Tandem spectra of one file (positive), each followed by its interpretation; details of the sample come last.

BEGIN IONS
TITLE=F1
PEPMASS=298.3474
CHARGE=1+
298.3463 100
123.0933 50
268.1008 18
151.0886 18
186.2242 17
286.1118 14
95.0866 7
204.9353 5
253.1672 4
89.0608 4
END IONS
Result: Tentative composition C20H44N+. RT = 5.1 min

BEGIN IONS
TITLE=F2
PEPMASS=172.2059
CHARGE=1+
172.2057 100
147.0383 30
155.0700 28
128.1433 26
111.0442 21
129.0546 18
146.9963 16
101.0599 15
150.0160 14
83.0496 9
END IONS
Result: Tentative composition C11H26N+. This spectrum alone may not be enough to confirm it. Much of the strong signal is not assigned to this ion. RT = 5.3 min

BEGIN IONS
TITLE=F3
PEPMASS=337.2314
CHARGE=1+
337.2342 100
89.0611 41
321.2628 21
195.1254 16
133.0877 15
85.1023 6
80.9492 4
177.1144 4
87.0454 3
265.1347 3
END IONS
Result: By mass alone: 89.0611 C4H9O2+, 87.0454 C4H7O2+, 85.1023 C6H13+. Possible markers: 89.0611 (polyethylene glycol unit). RT = 5.7 min

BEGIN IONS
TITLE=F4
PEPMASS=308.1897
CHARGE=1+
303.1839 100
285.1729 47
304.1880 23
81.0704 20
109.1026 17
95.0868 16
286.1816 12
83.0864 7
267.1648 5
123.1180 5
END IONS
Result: By mass alone: 109.1026 C8H13+, 95.0868 C7H11+, 83.0864 C6H11+. RT = 7.5 min

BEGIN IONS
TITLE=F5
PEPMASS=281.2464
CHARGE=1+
186.2214 100
81.0712 45 C6H9+
97.1016 43 C7H13+
83.0861 43 C6H11+
95.0859 41 C7H11+
135.1185 33 C10H15+
261.8944 32
121.1013 31 C9H13+
247.2416 29
109.1015 27 C8H13+
END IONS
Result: The ion is C18H33O2+. RT = 8.0 min

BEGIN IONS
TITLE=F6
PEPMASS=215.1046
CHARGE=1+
173.0815 100 C9H9N4+ (loss of CH2N2)
155.0701 56
175.0998 55 C9H11N4+ (loss of CN2)
134.0730 47 C7H8N3+ (loss of C3H3N3)
215.1055 44 C10H11N6+ precursor
116.1435 33
111.0443 30
174.0911 27
174.0793 22 C8H8N5+ (loss of C2H3N)
99.0808 21
END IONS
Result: Tentative composition C10H11N6+. This spectrum alone may not be enough to confirm it. RT = 9.4 min

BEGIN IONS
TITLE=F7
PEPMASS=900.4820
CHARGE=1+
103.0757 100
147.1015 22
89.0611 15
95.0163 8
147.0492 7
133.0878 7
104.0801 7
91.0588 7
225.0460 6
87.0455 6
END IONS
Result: By mass alone: 89.0611 C4H9O2+, 87.0455 C4H7O2+. RT = 9.8 min

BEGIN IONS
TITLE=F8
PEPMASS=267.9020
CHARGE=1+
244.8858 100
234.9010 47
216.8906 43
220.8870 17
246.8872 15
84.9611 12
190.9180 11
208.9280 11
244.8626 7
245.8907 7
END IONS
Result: Likely inorganic or metal-containing ion. RT = 11.2 min

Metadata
Mass spectrometer: Q Exactive
Preparation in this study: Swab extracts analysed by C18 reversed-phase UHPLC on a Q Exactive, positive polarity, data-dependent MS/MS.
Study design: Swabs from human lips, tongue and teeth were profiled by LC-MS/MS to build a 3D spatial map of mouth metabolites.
Method: C18 RP-UHPLC, Q Exactive, positive mode
Run type: standard
Dataset: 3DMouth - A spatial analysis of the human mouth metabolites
Keywords: Human, Swab, Mouth, Teeth
